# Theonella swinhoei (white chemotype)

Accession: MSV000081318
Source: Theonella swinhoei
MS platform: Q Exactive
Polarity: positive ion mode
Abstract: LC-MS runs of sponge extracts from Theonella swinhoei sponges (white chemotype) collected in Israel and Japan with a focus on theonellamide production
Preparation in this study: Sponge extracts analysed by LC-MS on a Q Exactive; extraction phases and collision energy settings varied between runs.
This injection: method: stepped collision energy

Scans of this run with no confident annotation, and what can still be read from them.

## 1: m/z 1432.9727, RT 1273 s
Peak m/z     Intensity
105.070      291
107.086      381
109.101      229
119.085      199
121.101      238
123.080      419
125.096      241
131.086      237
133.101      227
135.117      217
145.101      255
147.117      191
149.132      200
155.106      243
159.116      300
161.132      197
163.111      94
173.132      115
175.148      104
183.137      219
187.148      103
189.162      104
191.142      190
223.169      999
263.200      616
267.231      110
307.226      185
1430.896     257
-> Tentative composition C80H138NO20+. This ion alone may not settle the call.

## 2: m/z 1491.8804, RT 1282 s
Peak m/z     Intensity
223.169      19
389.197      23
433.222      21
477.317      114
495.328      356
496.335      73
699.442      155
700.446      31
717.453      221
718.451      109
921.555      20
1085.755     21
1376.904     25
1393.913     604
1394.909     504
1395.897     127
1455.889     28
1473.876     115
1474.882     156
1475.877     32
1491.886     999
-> Losses from the precursor: H2O to 1473.876, H3PO4 to 1393.913. Formula: undetermined. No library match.

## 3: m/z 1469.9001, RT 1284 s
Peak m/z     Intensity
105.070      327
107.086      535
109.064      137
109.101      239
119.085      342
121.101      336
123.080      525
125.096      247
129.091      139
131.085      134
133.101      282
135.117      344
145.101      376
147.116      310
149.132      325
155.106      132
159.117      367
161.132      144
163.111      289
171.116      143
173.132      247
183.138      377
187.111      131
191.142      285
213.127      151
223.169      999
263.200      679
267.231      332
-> Low-mass fragments fit 109.101 C8H13+, 107.086 C8H11+, 105.070 C8H9+. Formula: undetermined. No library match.

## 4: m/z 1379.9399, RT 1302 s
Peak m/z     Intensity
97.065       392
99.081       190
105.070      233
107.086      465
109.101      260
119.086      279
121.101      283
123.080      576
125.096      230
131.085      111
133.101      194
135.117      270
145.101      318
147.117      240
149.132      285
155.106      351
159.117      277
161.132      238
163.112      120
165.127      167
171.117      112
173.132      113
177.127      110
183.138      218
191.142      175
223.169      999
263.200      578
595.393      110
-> Low-mass fragments fit 171.117 C13H15+, 119.086 C9H11+, 109.101 C8H13+, 107.086 C8H11+, 105.070 C8H9+, 99.081 C6H11O+, 97.065 C6H9O+. Formula: undetermined. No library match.

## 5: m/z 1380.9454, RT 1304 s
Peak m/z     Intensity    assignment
97.065       406          C6H9O+
99.081       201          C6H11O+
105.070      308          C8H9+
107.086      420          C8H11+
109.101      237          C8H13+
119.085      274          C9H11+
121.101      257
123.080      603
125.096      261
131.086      216
133.101      453
135.117      240
145.101      337
147.117      380
149.132      200
155.107      375
159.117      230
161.132      252
171.117      119          C13H15+
177.127      194
183.138      331
187.146      157
205.158      195
223.168      999
224.172      214
227.179      201
263.200      552
267.229      167
-> Tentative composition C76H134NO20+. Estimated probability 0.78.

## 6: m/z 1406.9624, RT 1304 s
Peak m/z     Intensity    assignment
97.065       449          C6H9O+
99.081       124          C6H11O+
105.070      272          C8H9+
107.086      545          C8H11+
109.101      238          C8H13+
119.085      219          C9H11+
123.080      537
125.096      251
131.085      277
133.101      302
135.116      279
137.096      142          C9H13O+
145.100      413
147.117      359
149.133      230
151.111      116
155.106      232
159.116      354
161.132      140
173.132      282
183.138      307
185.132      132
187.148      123
205.158      258
223.169      999
263.200      500
267.232      117
373.271      133
-> Tentative composition C78H136NO20+. Estimated probability 0.51.

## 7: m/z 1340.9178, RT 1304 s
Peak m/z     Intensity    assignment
93.070       268          C7H9+
95.050       312          C6H7O+
95.086       551          C7H11+
97.065       520          C6H9O+
99.081       250          C6H11O+
107.086      461          C8H11+
109.101      381          C8H13+
119.086      290          C9H11+
121.101      339
123.080      727
125.096      401
131.085      282
133.101      449
135.116      431
145.102      283
147.117      301
155.106      539
159.116      430
175.148      253
183.137      480
223.169      999
224.173      317
263.200      663
264.204      353
267.231      306
495.329      483
677.426      332
691.442      407
-> Likely formula C73H126O20 ([M+NH4]+, ion C73H130NO20+). This ion alone may not settle the call. Estimated probability 0.82.

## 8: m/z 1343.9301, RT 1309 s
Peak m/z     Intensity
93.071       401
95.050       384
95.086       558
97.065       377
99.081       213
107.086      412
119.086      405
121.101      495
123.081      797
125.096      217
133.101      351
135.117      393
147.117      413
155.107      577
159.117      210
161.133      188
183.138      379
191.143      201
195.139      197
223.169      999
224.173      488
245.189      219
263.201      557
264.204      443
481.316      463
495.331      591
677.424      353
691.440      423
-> Low-mass fragments fit 119.086 C9H11+, 107.086 C8H11+, 99.081 C6H11O+, 97.065 C6H9O+, 95.086 C7H11+, 95.050 C6H7O+, 93.071 C7H9+. Formula: undetermined. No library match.

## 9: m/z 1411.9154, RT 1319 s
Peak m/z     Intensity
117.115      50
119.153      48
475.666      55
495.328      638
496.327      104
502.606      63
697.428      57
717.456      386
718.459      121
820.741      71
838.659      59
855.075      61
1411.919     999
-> Tentative composition C78H132NaO20+. Estimated probability 0.57.
